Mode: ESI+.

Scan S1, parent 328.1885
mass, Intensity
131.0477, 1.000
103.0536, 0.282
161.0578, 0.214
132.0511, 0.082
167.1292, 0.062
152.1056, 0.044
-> Composition C20H26NO3+; not identified further. Class: Benzodioxoles. This scan alone may not settle the call. RT = 411 s.
Annotated peaks: 103.0536 C8H7+ | 131.0477 C9H7O+ | 152.1056 C9H14NO+ | 161.0578 C10H9O2+

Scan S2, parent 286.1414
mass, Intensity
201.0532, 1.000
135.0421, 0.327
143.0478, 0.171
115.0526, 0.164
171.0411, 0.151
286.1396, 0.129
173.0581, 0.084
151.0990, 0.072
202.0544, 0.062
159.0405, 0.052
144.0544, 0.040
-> Tentative composition C17H20NO3+. This scan alone may not settle the call. RT = 397 s.
Annotated peaks: 115.0526 C9H7+ | 135.0421 C8H7O2+ | 143.0478 C10H7O+ | 173.0581 C11H9O2+ | 201.0532 C12H9O3+ (C5H11N lost) | 286.1396 C17H20NO3+ (precursor)

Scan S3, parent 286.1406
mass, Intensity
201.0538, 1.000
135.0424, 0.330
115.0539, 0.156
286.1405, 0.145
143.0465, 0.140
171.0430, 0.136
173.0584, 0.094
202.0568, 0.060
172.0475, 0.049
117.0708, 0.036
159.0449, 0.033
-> Tentative composition C17H20NO3+. This scan alone may not settle the call. RT = 399 s.
Annotated peaks: 115.0539 C9H7+ | 135.0424 C8H7O2+ | 171.0430 C11H7O2+ | 173.0584 C11H9O2+ | 201.0538 C12H9O3+ (C5H11N lost) | 286.1405 C17H20NO3+ (precursor)

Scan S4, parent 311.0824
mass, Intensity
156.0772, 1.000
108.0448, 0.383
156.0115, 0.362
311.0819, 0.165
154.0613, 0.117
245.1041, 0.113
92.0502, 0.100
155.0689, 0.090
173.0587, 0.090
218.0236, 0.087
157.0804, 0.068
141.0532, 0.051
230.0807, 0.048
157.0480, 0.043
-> Tentatively Sulfadimethoxine, COc1cc(NS(=O)(=O)c2ccc(N)cc2)nc(OC)n1 (C12H14N4O4S, [M+H]+). This scan alone may not settle the call. RT = 263 s.
Annotated peaks: 92.0502 C6H6N+ | 108.0448 C6H6NO+ | 141.0532 C7H9O3+ | 154.0613 C6H8N3O2+ | 155.0689 C8H11O3+ | 156.0115 C6H6NO2S+ | 156.0772 C6H10N3O2+ | 157.0480 C7H9O4+ | 245.1041 C12H13N4O2+ (H2O2S lost) | 311.0819 C12H15N4O4S+ (precursor)
Ranked candidates for C12H14N4O4S [M+H]+: Sulfadimethoxine, COc1cc(NS(=O)(=O)c2ccc(N)cc2)nc(OC)n1, p=63% | sulphamoprine, COc1cc(OC)nc(NS(=O)(=O)c2ccc(N)cc2)n1, p=7% | Sulfadoxine, COc1ncnc(NS(=O)(=O)c2ccc(N)cc2)c1OC, p=4% | not listed, p=26%

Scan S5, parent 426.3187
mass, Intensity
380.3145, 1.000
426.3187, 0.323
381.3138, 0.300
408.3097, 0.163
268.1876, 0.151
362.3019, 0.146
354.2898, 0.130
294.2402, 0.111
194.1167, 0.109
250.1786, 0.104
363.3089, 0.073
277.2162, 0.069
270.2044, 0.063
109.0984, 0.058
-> C24H44NO5+; most likely C24H43NO5 as [M+H]+. No structure assigned. RT = 351 s.
Annotated peaks: 194.1167 C11H16NO2+ | 250.1786 C15H24NO2+ | 268.1876 C15H26NO3+ | 270.2044 C15H28NO3+ | 277.2162 C18H29O2+ | 294.2402 C18H32NO2+ | 362.3019 C23H40NO2+ (CH2O2 + H2O lost) | 380.3145 C23H42NO3+ (CH2O2 lost) | 408.3097 C24H42NO4+ (H2O lost)

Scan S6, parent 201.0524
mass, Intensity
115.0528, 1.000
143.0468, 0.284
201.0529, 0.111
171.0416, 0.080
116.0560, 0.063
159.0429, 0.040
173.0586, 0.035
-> Tentative composition C10H10NaO3+. RT = 364 s.
Annotated peaks: 171.0416 C9H8NaO2+ (CH2O lost) | 201.0529 C10H10NaO3+ (precursor)

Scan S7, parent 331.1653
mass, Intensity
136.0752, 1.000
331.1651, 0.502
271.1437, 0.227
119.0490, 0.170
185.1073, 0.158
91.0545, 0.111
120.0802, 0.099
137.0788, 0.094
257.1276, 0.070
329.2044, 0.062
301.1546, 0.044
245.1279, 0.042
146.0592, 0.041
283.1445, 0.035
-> C18H23N2O4+; most likely C18H22N2O4 as [M+H]+. No structure assigned. RT = 187 s.
Annotated peaks: 91.0545 C7H7+ | 119.0490 C8H7O+ | 120.0802 C8H10N+ | 136.0752 C8H10NO+ | 146.0592 C9H8NO+ | 185.1073 C12H13N2+ | 245.1279 C14H17N2O2+ (C4H6O2 lost) | 257.1276 C15H17N2O2+ (C3H6O2 lost) | 271.1437 C16H19N2O2+ (C2H4O2 lost) | 301.1546 C17H21N2O3+ (CH2O lost) | 331.1651 C18H23N2O4+ (precursor)
Ranked candidates for C18H22N2O4 [M+H]+: NC(Cc1ccc(O)cc1)C(=O)NC(Cc1ccccc1)C(O)O, p=39% | not listed, p=61%

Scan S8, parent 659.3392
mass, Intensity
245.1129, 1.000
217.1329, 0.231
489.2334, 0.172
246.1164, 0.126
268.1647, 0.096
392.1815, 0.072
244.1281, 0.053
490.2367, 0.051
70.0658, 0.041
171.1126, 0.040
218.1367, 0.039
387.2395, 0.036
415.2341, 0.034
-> [M+H]+ of C32H46N6O9; probably CC(NC(=O)C(N)C(C)C)C(=O)N1CCCC1C(=O)NC(Cc1ccccc1)C(=O)N1CCCC1C(=O)NC(CCC(=O)O)C(=O)O or a near isomer. Class: Carboxylic acids and derivatives. RT = 224 s.
Annotated peaks: 70.0658 C4H8N+ | 217.1329 C13H17N2O+ | 244.1281 C10H18N3O4+ | 268.1647 C13H22N3O3+
Ranked candidates for C32H46N6O9 [M+H]+: CC(NC(=O)C(N)C(C)C)C(=O)N1CCCC1C(=O)NC(Cc1ccccc1)C(=O)N1CCCC1C(=O)NC(CCC(=O)O)C(=O)O, p=80% | not listed, p=20%

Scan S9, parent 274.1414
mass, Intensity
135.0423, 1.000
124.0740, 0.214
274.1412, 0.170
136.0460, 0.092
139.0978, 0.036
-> [M+H]+ of C16H19NO3, probably Piperamide-C5:1, O=C(C=CCCc1ccc2c(c1)OCO2)N1CCCC1. Class: Benzodioxoles. RT = 331 s.
Annotated peaks: 124.0740 C7H10NO+ from *C=CC(=O)N1CCCC1 | 135.0423 C8H7O2+ methylenedioxybenzyl or methoxybenzoyl | 274.1412 C16H20NO3+ (precursor)
Ranked candidates for C16H19NO3 [M+H]+: Piperamide-C5:1, O=C(C=CCCc1ccc2c(c1)OCO2)N1CCCC1, p=71% | not listed, p=29%

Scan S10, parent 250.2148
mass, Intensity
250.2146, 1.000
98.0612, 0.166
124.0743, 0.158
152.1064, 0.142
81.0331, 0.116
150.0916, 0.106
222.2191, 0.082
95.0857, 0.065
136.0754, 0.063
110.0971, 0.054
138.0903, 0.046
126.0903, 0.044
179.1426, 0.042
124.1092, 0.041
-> A weak lead: FA 12:2 amide of pyrrolidine, C16H27NO, [M+H]+. RT = 448 s.
Annotated peaks: 81.0331 C5H5O+ | 95.0857 C7H11+ | 98.0612 C5H8NO+ | 110.0971 C7H12N+ | 124.0743 C7H10NO+ | 126.0903 C7H12NO+ | 136.0754 C8H10NO+ | 138.0903 C8H12NO+ | 150.0916 C9H12NO+ | 152.1064 C9H14NO+ (C7H14 lost) | 179.1426 C12H19O+ (C4H9N lost) | 222.2191 C15H28N+ (CO lost) | 250.2146 C16H28NO+ (precursor)

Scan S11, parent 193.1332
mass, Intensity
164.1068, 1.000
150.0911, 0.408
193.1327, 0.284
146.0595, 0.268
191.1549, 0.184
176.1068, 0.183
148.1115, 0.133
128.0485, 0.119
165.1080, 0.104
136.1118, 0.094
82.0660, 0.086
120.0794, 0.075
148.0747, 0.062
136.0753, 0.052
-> C11H17N2O+; most likely C11H16N2O as [M+H]+. No structure assigned. RT = 176 s.
Annotated peaks: 82.0660 C5H8N+ | 120.0794 C8H10N+ (C3H7NO lost) | 136.0753 C8H10NO+ (C3H7N lost) | 136.1118 C9H14N+ (C2H3NO lost) | 148.0747 C9H10NO+ (C2H7N lost) | 148.1115 C10H14N+ (CH3NO lost) | 150.0911 C9H12NO+ (C2H5N lost) | 164.1068 C10H14NO+ (CH3N lost) | 176.1068 C11H14NO+ (NH3 lost) | 193.1327 C11H17N2O+ (precursor)

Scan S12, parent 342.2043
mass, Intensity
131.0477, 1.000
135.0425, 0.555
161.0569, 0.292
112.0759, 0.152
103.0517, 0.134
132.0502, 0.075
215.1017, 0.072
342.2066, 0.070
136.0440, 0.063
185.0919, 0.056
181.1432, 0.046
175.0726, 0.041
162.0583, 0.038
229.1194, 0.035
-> Composition C21H28NO3+; not identified further. Class: Benzodioxoles. This scan alone may not settle the call. RT = 428 s.
Annotated peaks: 112.0759 C6H10NO+ | 131.0477 C9H7O+ | 135.0425 C8H7O2+ | 175.0726 C11H11O2+ | 342.2066 C21H28NO3+ (precursor)

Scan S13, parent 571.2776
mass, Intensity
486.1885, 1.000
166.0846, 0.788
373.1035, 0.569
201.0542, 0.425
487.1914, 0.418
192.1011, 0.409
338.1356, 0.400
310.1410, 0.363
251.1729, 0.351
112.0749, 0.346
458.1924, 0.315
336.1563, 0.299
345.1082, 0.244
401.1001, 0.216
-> [M+H]+ of C34H38N2O6; a weak lead is O=C(C1C=CC(c2ccc3c(c2)OCO3)C(C=Cc2ccc3c(c2)OCO3)C1C(=O)N1CCCCC1)N1CCCCC1 or something close to it. Class: Benzodioxoles. RT = 434 s.
Annotated peaks: 112.0749 C6H10NO+ | 166.0846 C9H12NO2+ | 192.1011 C11H14NO2+ | 201.0542 C12H9O3+ | 251.1729 C14H23N2O2+ | 310.1410 C19H20NO3+ | 336.1563 C21H22NO3+ | 338.1356 C20H20NO4+ | 373.1035 C23H17O5+ | 401.1001 C24H17O6+ | 458.1924 C28H28NO5+ | 486.1885 C29H28NO6+ (C5H11N lost)
Ranked candidates for C34H38N2O6 [M+H]+: O=C(C1C=CC(c2ccc3c(c2)OCO3)C(C=Cc2ccc3c(c2)OCO3)C1C(=O)N1CCCCC1)N1CCCCC1, p=29% | O=C(C1C=CC(c2ccc3c(c2)OCO3)C(C(=O)N2CCCCC2)C1C=Cc1ccc2c(c1)OCO2)N1CCCCC1, p=13% | Pipercyclobutanamide A(rel), O=C(C=CC1C(C=Cc2ccc3c(c2)OCO3)C(C(=O)N2CCCCC2)C1c1ccc2c(c1)OCO2)N1CCCCC1, p=5% | O=C(C=CC1C(c2ccc3c(c2)OCO3)C=CC(C(=O)N2CCCCC2)C1c1ccc2c(c1)OCO2)N1CCCCC1, p=5% | O=C(C1C(C=Cc2ccc3c(c2)OCO3)C(C=Cc2ccc3c(c2)OCO3)C1C(=O)N1CCCCC1)N1CCCCC1, p=3% | not listed, p=45%

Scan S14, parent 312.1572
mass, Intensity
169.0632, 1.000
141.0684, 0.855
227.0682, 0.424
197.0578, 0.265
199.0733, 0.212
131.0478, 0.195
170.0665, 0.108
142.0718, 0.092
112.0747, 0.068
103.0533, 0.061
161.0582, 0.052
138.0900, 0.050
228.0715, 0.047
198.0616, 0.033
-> Tentative composition C19H22NO3+. Class: Benzodioxoles. This scan alone may not settle the call. RT = 393 s.
Annotated peaks: 103.0533 C8H7+ | 112.0747 C6H10NO+ | 131.0478 C9H7O+ | 138.0900 C8H12NO+ | 141.0684 C11H9+ | 161.0582 C10H9O2+ | 169.0632 C12H9O+ | 197.0578 C13H9O2+ | 199.0733 C13H11O2+ | 227.0682 C14H11O3+ (C5H11N lost)

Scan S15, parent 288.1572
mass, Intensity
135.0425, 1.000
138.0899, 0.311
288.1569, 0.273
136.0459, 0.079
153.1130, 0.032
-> Tentatively Piperanine, O=C(C=CCCc1ccc2c(c1)OCO2)N1CCCCC1 (C17H21NO3, [M+H]+). This scan alone may not settle the call. RT = 359 s.
Annotated peaks: 135.0425 C8H7O2+ | 138.0899 C8H12NO+ | 288.1569 C17H22NO3+ (precursor)
Ranked candidates for C17H21NO3 [M+H]+: Piperanine, O=C(C=CCCc1ccc2c(c1)OCO2)N1CCCCC1, p=68% | not listed, p=32%

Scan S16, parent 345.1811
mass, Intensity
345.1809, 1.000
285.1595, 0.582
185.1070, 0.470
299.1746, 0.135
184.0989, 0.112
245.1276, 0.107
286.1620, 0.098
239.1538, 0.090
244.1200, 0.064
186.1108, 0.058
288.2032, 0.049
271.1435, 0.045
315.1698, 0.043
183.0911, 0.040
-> C19H25N2O4+; most likely C19H24N2O4 as [M+H]+. No structure assigned. RT = 226 s.
Annotated peaks: 183.0911 C12H11N2+ | 185.1070 C12H13N2+ | 239.1538 C16H19N2+ | 245.1276 C14H17N2O2+ | 271.1435 C16H19N2O2+ (C3H6O2 lost) | 285.1595 C17H21N2O2+ (C2H4O2 lost) | 299.1746 C18H23N2O2+ (CH2O2 lost) | 315.1698 C18H23N2O3+ (CH2O lost) | 345.1809 C19H25N2O4+ (precursor)

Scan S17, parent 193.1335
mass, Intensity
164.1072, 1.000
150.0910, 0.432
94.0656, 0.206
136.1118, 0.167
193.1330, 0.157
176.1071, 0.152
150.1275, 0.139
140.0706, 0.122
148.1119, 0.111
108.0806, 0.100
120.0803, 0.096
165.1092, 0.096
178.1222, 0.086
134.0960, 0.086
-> C11H17N2O+; most likely C11H16N2O as [M+H]+. No structure assigned. RT = 196 s.
Annotated peaks: 94.0656 C6H8N+ (C5H9NO lost) | 108.0806 C7H10N+ (C4H7NO lost) | 120.0803 C8H10N+ (C3H7NO lost) | 134.0960 C9H12N+ (C2H5NO lost) | 136.1118 C9H14N+ (C2H3NO lost) | 148.1119 C10H14N+ (CH3NO lost) | 150.0910 C9H12NO+ (C2H5N lost) | 150.1275 C10H16N+ (HNCO lost) | 164.1072 C10H14NO+ (CH3N lost) | 176.1071 C11H14NO+ (NH3 lost) | 193.1330 C11H17N2O+ (precursor)

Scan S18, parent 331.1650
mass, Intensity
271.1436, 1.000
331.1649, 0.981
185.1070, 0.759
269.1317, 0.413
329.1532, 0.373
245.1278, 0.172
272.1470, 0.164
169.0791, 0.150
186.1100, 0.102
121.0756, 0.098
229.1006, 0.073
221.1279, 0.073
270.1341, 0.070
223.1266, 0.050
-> C18H23N2O4+; most likely C18H22N2O4 as [M+H]+. No structure assigned. This scan alone may not settle the call. RT = 182 s.
Annotated peaks: 121.0756 C7H9N2+ | 185.1070 C12H13N2+ | 221.1279 C12H17N2O2+ | 245.1278 C14H17N2O2+ (C4H6O2 lost) | 271.1436 C16H19N2O2+ (C2H4O2 lost) | 331.1649 C18H23N2O4+ (precursor)
Ranked candidates for C18H22N2O4 [M+H]+: NC(Cc1ccc(O)cc1)C(=O)NC(Cc1ccccc1)C(O)O, p=32% | not listed, p=68%

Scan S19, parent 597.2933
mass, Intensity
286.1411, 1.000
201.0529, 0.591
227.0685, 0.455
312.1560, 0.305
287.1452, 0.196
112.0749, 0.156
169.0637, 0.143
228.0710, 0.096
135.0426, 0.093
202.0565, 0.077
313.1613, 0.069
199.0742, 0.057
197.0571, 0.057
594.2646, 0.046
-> C36H41N2O6+; most likely C36H40N2O6 as [M+H]+. No structure assigned. Class: Benzodioxoles. This scan alone may not settle the call. RT = 425 s.
Annotated peaks: 112.0749 C6H10NO+ | 135.0426 C8H7O2+ | 169.0637 C12H9O+ | 199.0742 C13H11O2+ | 201.0529 C12H9O3+ | 227.0685 C14H11O3+ | 286.1411 C17H20NO3+ | 312.1560 C19H22NO3+
Ranked candidates for C36H40N2O6 [M+H]+: O=C(C=CC1C(C=Cc2ccc3c(c2)OCO3)C(C=Cc2ccc3c(c2)OCO3)C1C(=O)N1CCCCC1)N1CCCCC1, p=8% | O=C(C=CC1C(C=Cc2ccc3c(c2)OCO3)C(C=CC(=O)N2CCCCC2)C1c1ccc2c(c1)OCO2)N1CCCCC1 (in silico), p=7% | Pipercyclobutanamide B, O=C(C=CC1C(C=CC=Cc2ccc3c(c2)OCO3)C(C(=O)N2CCCCC2)C1c1ccc2c(c1)OCO2)N1CCCCC1, p=5% | not listed, p=80%

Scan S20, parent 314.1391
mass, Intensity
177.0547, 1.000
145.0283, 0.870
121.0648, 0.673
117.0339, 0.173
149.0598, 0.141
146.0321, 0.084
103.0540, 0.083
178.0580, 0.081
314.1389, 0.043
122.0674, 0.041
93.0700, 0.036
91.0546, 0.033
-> Composition C18H20NO4+; not identified further. Class: Phenols. This scan alone may not settle the call. RT = 267 s.
Annotated peaks: 103.0540 C8H7+ | 117.0339 C8H5O+ | 121.0648 C8H9O+ | 145.0283 C9H5O2+ | 149.0598 C9H9O2+ | 177.0547 C10H9O3+ | 314.1389 C18H20NO4+ (precursor)

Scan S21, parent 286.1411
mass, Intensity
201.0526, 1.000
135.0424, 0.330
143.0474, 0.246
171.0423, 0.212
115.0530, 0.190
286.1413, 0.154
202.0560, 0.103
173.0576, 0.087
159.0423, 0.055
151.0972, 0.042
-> Composition C17H20NO3+; not identified further. Class: Benzodioxoles. This scan alone may not settle the call. RT = 361 s.
Annotated peaks: 115.0530 C9H7+ | 135.0424 C8H7O2+ | 143.0474 C10H7O+ | 159.0423 C10H7O2+ | 171.0423 C11H7O2+ | 173.0576 C11H9O2+ | 201.0526 C12H9O3+ (C5H11N lost) | 286.1413 C17H20NO3+ (precursor)

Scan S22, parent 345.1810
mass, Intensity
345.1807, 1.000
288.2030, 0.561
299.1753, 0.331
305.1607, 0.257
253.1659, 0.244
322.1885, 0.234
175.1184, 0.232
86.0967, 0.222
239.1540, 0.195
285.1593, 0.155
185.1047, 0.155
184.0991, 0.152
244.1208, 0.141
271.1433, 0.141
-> Tentative composition C19H25N2O4+. This scan alone may not settle the call. RT = 228 s.
Annotated peaks: 86.0967 C5H12N+ | 239.1540 C16H19N2+ | 271.1433 C16H19N2O2+ (C3H6O2 lost) | 285.1593 C17H21N2O2+ (C2H4O2 lost) | 299.1753 C18H23N2O2+ (CH2O2 lost) | 345.1807 C19H25N2O4+ (precursor)

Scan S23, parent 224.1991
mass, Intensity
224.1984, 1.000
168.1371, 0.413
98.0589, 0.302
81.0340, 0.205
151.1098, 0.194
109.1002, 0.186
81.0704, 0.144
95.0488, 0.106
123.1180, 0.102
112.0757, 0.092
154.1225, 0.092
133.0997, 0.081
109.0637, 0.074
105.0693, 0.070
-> Probably FA 10:2 amide of isobutylamine, C14H25NO, as [M+H]+. RT = 407 s.
Annotated peaks: 81.0340 C5H5O+ | 81.0704 C6H9+ | 95.0488 C6H7O+ | 98.0589 C5H8NO+ | 105.0693 C8H9+ | 109.0637 C7H9O+ | 109.1002 C8H13+ | 112.0757 C6H10NO+ | 123.1180 C9H15+ | 151.1098 C10H15O+ (C4H11N lost) | 154.1225 C9H16NO+ (C5H10 lost) | 168.1371 C10H18NO+ (C4H8 lost) | 224.1984 C14H26NO+ (precursor)

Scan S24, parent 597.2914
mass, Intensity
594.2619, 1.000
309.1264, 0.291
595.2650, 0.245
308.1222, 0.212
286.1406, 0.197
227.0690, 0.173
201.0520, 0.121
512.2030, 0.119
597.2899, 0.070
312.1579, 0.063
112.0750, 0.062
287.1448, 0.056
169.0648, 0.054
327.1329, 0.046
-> C36H41N2O6+; most likely C36H40N2O6 as [M+H]+. No structure assigned. Much of the strong signal is not assigned to this ion. RT = 431 s

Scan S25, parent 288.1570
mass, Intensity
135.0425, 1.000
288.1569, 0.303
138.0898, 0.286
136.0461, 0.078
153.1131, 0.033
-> [M+H]+ of C17H21NO3, probably Piperanine, O=C(C=CCCc1ccc2c(c1)OCO2)N1CCCCC1. Class: Benzodioxoles. This scan alone may not settle the call. RT = 358 s.
Annotated peaks: 135.0425 C8H7O2+ methylenedioxybenzyl or methoxybenzoyl | 138.0898 C8H12NO+ from *C=CC(=O)N1CCCCC1 | 288.1569 C17H22NO3+ (precursor)
Ranked candidates for C17H21NO3 [M+H]+: Piperanine, O=C(C=CCCc1ccc2c(c1)OCO2)N1CCCCC1, p=73% | not listed, p=27%

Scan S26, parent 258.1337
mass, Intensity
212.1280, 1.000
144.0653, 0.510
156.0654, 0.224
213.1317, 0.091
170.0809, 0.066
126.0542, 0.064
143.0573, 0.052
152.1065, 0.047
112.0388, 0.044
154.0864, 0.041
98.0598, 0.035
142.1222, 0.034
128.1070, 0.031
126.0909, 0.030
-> C12H20NO5+; most likely C12H19NO5 as [M+H]+. No structure assigned. Class: Carboxylic acids and derivatives. RT = 194 s.
Annotated peaks: 112.0388 C5H6NO2+ | 126.0542 C6H8NO2+ | 144.0653 C6H10NO3+ | 152.1065 C9H14NO+ | 154.0864 C8H12NO2+ | 156.0654 C7H10NO3+ | 170.0809 C8H12NO3+ (C4H8O2 lost) | 212.1280 C11H18NO3+ (CH2O2 lost)

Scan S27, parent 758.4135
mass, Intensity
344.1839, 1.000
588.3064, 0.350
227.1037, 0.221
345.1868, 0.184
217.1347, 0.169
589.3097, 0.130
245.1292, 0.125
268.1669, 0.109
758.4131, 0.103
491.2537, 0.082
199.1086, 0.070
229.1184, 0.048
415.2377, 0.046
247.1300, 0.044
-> C37H56N7O10+; most likely C37H55N7O10 as [M+H]+. No structure assigned. Class: Carboxylic acids and derivatives. RT = 250 s.
Annotated peaks: 217.1347 C13H17N2O+ | 758.4131 C37H56N7O10+ (precursor)
Ranked candidates for C37H55N7O10 [M+H]+: CC(NC(=O)C(N)C(C)C)C(=O)N1CCCC1C(=O)NC(Cc1ccccc1)C(=O)N1CCCC1C(=O)NC(CCC(=O)O)C(=O)NC(C(=O)O)C(C)C (in silico), p=22% | not listed, p=78%

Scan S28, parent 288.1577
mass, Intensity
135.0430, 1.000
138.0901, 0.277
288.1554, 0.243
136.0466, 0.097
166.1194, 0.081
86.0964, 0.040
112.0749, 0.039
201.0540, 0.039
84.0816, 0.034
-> [M+H]+ of C17H21NO3, probably Piperanine, O=C(C=CCCc1ccc2c(c1)OCO2)N1CCCCC1. Class: Benzodioxoles. This scan alone may not settle the call. RT = 354 s.
Annotated peaks: 86.0964 C5H12N+ from *N1CCCCC1 | 135.0430 C8H7O2+ methylenedioxybenzyl or methoxybenzoyl | 138.0901 C8H12NO+ from *C=CC(=O)N1CCCCC1 | 288.1554 C17H22NO3+ (precursor)
Ranked candidates for C17H21NO3 [M+H]+: Piperanine, O=C(C=CCCc1ccc2c(c1)OCO2)N1CCCCC1, p=75% | not listed, p=25%

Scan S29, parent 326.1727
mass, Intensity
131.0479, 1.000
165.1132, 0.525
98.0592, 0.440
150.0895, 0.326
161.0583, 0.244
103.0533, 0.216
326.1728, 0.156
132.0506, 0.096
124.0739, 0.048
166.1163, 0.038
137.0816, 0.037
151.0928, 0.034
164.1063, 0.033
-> [M+H]+ of C20H23NO3, probably O=C(C=CC=CCCC=Cc1ccc2c(c1)OCO2)N1CCCC1. Class: Benzodioxoles. RT = 397 s.
Annotated peaks: 98.0592 C5H8NO+ from *C(=O)N1CCCC1 | 103.0533 C8H7+ | 124.0739 C7H10NO+ from *C=CC(=O)N1CCCC1 | 131.0479 C9H7O+ | 150.0895 C9H12NO+ from *C=CC=CC(=O)N1CCCC1 | 161.0583 C10H9O2+ from *CC=Cc1ccc2c(c1)OCO2 | 326.1728 C20H24NO3+ (precursor)
Ranked candidates for C20H23NO3 [M+H]+: O=C(C=CC=CCCC=Cc1ccc2c(c1)OCO2)N1CCCC1, p=70% | not listed, p=30%

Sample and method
Source given for the study: food metagenome
MS platform: maXis
Sample metadata: method: C18 RP-UHPLC, positive mode LC-MS/MS, Bruker maXis Impact; food description: potato puree; material: White_potato_from_fresh_mashed_made_with_milk; extract: ethanol
Data set: GFOP - Food - Plate22 grain complex
